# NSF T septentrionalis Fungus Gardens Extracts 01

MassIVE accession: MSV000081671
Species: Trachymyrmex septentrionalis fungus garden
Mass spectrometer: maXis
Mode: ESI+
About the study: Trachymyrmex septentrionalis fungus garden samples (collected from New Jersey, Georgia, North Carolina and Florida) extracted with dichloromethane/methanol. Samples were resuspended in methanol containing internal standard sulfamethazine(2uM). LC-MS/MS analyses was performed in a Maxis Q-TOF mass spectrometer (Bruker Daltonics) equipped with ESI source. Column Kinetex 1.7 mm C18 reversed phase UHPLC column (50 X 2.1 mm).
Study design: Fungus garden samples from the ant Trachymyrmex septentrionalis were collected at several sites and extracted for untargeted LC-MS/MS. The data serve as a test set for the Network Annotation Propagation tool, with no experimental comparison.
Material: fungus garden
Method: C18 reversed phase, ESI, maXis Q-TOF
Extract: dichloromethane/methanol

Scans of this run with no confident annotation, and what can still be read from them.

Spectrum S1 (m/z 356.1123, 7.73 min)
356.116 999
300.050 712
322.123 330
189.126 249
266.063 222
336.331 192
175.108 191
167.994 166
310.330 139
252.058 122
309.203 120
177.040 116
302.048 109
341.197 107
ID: Mass differences fit C4H8 to 300.050.

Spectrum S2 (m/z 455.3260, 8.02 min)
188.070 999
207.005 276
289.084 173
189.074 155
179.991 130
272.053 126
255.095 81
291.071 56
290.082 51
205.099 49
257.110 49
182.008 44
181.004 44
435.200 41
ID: Ion C28H43N2O3+, likely [M+H]+ of C28H42N2O3; structure open. Class: Carboxylic acids and derivatives. (p = 0.81).
Fragment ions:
- 188.070 C11H10NO2+

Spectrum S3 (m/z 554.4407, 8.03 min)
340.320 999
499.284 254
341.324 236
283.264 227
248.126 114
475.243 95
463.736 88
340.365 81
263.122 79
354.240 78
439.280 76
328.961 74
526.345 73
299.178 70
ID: Candidate ion formulas, none certain: C32H60NO6+ 0.21.
